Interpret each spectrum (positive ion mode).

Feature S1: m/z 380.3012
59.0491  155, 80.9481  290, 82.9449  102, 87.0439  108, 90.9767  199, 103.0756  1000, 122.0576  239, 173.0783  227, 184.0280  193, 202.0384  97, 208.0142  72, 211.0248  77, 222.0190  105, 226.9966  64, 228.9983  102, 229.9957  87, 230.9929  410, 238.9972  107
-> Ion formula probably C19H42NO6+. Much of the strong signal is not assigned to this ion. Energy setting: 30.

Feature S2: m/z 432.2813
135.1176  36 = C10H15+, 216.9225  40, 228.9975  62, 260.0402  32, 288.9214  52, 296.8662  50, 327.1406  33, 345.8588  32, 363.0841  33, 364.9737  47, 396.8578  56, 403.9229  32, 415.2538  782 = C18H39O10+ loss of NH3, 432.2802  1000 = precursor
-> Likely Nonaethylene glycol, OCCOCCOCCOCCOCCOCCOCCOCCOCCO (C18H38O10, [M+NH4]+). Class: Organooxygen compounds. This scan alone may not settle the call. (p = 0.70). Energy setting: 10.
Chance of each structure for C18H38O10 [M+NH4]+: Nonaethylene glycol, OCCOCCOCCOCCOCCOCCOCCOCCOCCO 70% | none of these 30%

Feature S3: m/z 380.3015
56.0495  74, 57.0699  104 = C4H9+, 59.0494  546 = C3H7O+, 80.9479  124, 84.9598  108, 87.0444  249 = C4H7O2+, 89.0599  50 = C4H9O2+, 90.9769  53, 103.0757  1000 = C5H11O2+, 136.0484  54, 140.0999  50, 193.2146  47, 248.0545  46, 281.8269  47, 284.8997  45, 313.6815  49, 373.4248  52, 377.4339  46
-> Ion formula probably C19H42NO6+. (p = 0.82). Energy setting: 40.

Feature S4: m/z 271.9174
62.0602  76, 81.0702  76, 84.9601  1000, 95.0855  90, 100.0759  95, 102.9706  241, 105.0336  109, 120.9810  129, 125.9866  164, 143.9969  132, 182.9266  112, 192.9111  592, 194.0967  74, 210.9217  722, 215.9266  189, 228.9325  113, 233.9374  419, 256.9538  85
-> Reads as inorganic or metal-containing ion. This scan alone may not settle the call. (p = 0.78). Energy setting: 40.

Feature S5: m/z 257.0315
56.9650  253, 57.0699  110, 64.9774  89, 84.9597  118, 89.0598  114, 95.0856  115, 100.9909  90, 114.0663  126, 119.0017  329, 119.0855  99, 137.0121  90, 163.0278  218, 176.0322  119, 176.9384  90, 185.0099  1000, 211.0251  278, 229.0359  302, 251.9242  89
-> Reads as inorganic or metal-containing ion. This scan alone may not settle the call. (p = 0.78). Energy setting: 40.

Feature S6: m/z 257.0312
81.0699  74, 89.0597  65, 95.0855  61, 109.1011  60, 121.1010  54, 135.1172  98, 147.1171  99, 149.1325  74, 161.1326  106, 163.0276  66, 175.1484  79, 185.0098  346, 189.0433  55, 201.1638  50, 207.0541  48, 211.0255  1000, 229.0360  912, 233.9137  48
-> Reads as inorganic or metal-containing ion. This scan alone may not settle the call. (p = 0.78). Energy setting: 25.

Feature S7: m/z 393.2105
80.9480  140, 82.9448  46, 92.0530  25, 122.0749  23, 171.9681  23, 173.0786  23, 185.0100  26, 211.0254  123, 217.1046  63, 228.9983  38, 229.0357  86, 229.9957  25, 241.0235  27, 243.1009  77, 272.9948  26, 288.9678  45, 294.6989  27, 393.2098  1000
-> Ion formula probably C16H34NaO9+. Another ion of the same compound would help confirm this. Energy setting: 40.

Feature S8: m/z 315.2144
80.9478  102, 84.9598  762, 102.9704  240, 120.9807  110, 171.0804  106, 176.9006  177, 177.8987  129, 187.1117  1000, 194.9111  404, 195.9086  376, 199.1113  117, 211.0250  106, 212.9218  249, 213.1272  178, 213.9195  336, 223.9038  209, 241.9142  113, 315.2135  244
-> Composition C15H32NaO5+; not identified further. Another ion of the same compound would help confirm this. Much of the strong signal is not assigned to this ion. Energy setting: 40.

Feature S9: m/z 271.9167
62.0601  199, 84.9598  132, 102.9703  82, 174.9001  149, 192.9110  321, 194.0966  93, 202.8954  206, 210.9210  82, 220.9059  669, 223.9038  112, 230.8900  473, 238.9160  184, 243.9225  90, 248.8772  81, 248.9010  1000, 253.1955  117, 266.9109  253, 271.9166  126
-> Reads as inorganic or metal-containing ion. This scan alone may not settle the call. (p = 0.78). Energy setting: 20.

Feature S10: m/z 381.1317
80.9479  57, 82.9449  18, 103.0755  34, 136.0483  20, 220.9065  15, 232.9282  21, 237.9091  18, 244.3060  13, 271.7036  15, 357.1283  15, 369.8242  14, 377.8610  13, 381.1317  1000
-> Ion formula probably C20H22NaO6+. This scan alone may not settle the call. Energy setting: 30.

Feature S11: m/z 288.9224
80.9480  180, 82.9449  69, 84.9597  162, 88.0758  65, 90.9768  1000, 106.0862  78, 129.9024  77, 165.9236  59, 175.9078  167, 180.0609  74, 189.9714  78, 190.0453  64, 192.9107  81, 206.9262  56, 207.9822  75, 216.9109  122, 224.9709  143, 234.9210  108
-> Reads as inorganic or metal-containing ion. (p = 0.65). Energy setting: 40.

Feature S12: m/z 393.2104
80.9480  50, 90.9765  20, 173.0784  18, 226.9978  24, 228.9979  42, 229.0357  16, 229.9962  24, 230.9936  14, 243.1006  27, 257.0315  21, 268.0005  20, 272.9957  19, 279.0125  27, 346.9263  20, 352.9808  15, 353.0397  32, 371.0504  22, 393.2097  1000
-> Composition C16H34NaO9+; not identified further. Another ion of the same compound would help confirm this. Energy setting: 30.

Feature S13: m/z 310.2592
55.0542  174 = C4H7+, 57.0700  438 = C4H9+, 59.0493  1000 = C3H7O+, 69.0698  131 = C5H9+, 72.0444  226, 80.9481  266, 84.9597  162, 85.0285  120 = C4H5O2+, 87.0442  279 = C4H7O2+, 89.0596  109 = C4H9O2+, 101.0960  83 = C6H13O+, 103.0756  917 = C5H11O2+, 119.0013  86, 163.0277  188, 173.0783  194, 189.0438  100, 201.0198  109, 207.0544  104
-> Ion formula probably C15H36NO5+. (p = 0.87). Energy setting: 40.

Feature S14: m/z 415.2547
73.0469  78, 80.9480  99, 84.9598  64, 89.0600  1000 = C4H9O2+, 91.0575  133, 119.0859  264 = C9H11+, 125.0961  66 = C8H13O+, 133.0863  434 = C6H13O3+, 204.8884  65, 222.9001  72, 223.9050  68, 232.9282  79, 251.8999  107, 269.9090  81, 285.1497  61, 293.0595  59, 324.8973  68, 344.9778  201
-> Likely Nonaethylene glycol, OCCOCCOCCOCCOCCOCCOCCOCCOCCO (C18H38O10, [M+H]+). (p = 0.83). Energy setting: 30.
Chance of each structure for C18H38O10 [M+H]+: Nonaethylene glycol, OCCOCCOCCOCCOCCOCCOCCOCCOCCO 83% | none of these 17%

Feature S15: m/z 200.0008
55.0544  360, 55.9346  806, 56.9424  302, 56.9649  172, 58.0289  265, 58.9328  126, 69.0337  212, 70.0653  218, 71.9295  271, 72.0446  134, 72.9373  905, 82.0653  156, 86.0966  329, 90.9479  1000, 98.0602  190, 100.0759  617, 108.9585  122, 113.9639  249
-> Reads as iron adduct ion (FeC6H10NO3+). (p = 0.91). Energy setting: 80.

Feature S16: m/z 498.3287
59.0494  120 = C3H7O+, 80.9480  52, 87.0444  1000 = C4H7O2+, 232.9288  57
-> C23H48NO10+; most likely C23H44O10 as [M+NH4]+. No structure assigned. This scan alone may not settle the call. (p = 0.76). Energy setting: 30.
Chance of each structure for C23H44O10 [M+NH4]+: CC(COC(C)COC(C)COC(C)COC(C)COC(C)COC(C)COC=O)OC=O (in silico) 12% | none of these 88%

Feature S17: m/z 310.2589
55.0542  165 = C4H7+, 56.9649  58, 57.0700  384 = C4H9+, 59.0493  1000 = C3H7O+, 69.0699  68 = C5H9+, 72.0446  250, 80.9479  110, 83.0854  67 = C6H11+, 84.9597  181, 85.0284  83 = C4H5O2+, 87.0442  208 = C4H7O2+, 89.0596  60 = C4H9O2+, 103.0756  377 = C5H11O2+, 119.0014  137, 120.9807  56, 163.0278  108, 201.0199  76, 226.1178  54
-> Ion formula probably C15H36NO5+. This scan alone may not settle the call. (p = 0.85). Energy setting: 50.

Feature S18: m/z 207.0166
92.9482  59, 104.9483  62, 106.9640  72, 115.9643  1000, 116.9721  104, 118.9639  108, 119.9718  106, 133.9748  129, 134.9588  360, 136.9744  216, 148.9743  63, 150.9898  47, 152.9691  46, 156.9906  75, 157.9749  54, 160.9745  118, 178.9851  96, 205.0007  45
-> Reads as inorganic or metal-containing ion. (p = 0.80). Energy setting: 30.

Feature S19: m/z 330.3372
51.9400  53, 53.0022  100, 55.0542  52 = C4H7+, 56.9650  215, 57.0700  471 = C4H9+, 57.9349  55, 58.0651  74 = C3H8N+, 70.0653  1000 = C4H8N+, 84.9599  239, 88.0759  290 = C4H10NO+, 102.0913  75 = C5H12NO+, 130.9328  64, 143.9970  52, 148.9432  86, 182.9261  83, 190.9538  80, 205.9427  49, 213.9699  54
-> C20H44NO2+; most likely C20H43NO2 as [M+H]+. No structure assigned. (p = 0.85). Energy setting: 80.
Chance of each structure: 2-[hexadecyl(2-hydroxyethyl)amino]ethanol, CCCCCCCCCCCCCCCCN(CCO)CCO as [M+H]+ 22% | ethyl stearate, CCCCCCCCCCCCCCCCCC(=O)OCC as [M+NH4]+ 3% | none of these 75%

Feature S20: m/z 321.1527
64.9774  68, 69.0699  60 = C5H9+, 80.9479  57, 84.9599  266, 96.8720  58, 102.9701  93, 107.0856  60 = C8H11+, 109.1007  63 = C8H13+, 163.0280  59, 166.1441  59, 171.0629  100 = C6H12NaO4+, 173.0785  1000 = C6H14NaO4+, 184.8595  142, 215.0888  110 = C8H16NaO5+, 246.9404  56, 283.0302  82, 299.0620  76, 321.1523  974 = precursor
-> C12H26NaO8+; most likely C12H26O8 as [M+Na]+. No structure assigned. (p = 0.87). Energy setting: 40.
Chance of each structure for C12H26O8 [M+Na]+: OCCOCCOCCOCC(O)OCCOCCO 8% | OCCOCCOCCOC(CO)OCCOCCO (in silico) 7% | OCCOCCOCCOC(O)COCCOCCO (in silico) 4% | none of these 81%

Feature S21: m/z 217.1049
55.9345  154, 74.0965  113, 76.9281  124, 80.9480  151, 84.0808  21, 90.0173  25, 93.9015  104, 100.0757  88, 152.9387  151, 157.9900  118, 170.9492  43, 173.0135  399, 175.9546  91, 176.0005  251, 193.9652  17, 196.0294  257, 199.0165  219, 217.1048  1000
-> By mass alone: 100.0757 C5H10NO+, 84.0808 C5H10N+, 74.0965 C4H12N+. Energy setting: 40.

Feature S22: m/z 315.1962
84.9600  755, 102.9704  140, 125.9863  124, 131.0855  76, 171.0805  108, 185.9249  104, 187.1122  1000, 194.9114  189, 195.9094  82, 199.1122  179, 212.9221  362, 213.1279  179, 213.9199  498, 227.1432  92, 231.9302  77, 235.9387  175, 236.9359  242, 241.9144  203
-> [M+H]+ of C20H26O3; a weak lead is CC(C)c1ccc2c(c1)C(=O)CC1C(C)(C(=O)O)CCCC21C or something close to it. Much of the strong signal is not assigned to this ion. Energy setting: 40.

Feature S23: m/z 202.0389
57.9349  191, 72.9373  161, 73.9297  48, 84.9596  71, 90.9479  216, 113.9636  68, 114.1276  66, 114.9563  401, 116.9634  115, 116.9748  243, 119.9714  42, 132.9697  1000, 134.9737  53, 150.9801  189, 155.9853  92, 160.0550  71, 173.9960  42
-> Reads as inorganic or metal-containing ion. (p = 0.80). Energy setting: 40.

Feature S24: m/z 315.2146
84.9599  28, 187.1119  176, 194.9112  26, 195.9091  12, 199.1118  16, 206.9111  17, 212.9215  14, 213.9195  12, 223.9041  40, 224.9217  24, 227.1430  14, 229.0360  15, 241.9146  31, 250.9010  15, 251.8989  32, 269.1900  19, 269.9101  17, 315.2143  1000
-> Composition C15H32NaO5+; not identified further. Another ion of the same compound would help confirm this. Energy setting: 30.

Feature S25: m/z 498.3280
57.0337  46 = C3H5O+, 59.0494  228 = C3H7O+, 80.9480  48, 87.0444  1000 = C4H7O2+, 206.9294  53, 214.9175  57, 232.9287  89
-> C23H48NO10+; most likely C23H44O10 as [M+NH4]+. No structure assigned. (p = 0.79). Energy setting: 40.
Chance of each structure for C23H44O10 [M+NH4]+: CC(COC(C)COC(C)COC(C)COC(C)COC(C)COC(C)COC=O)OC=O (in silico) 17% | none of these 83%

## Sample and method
Organism listed for the study: Homo sapiens
Study: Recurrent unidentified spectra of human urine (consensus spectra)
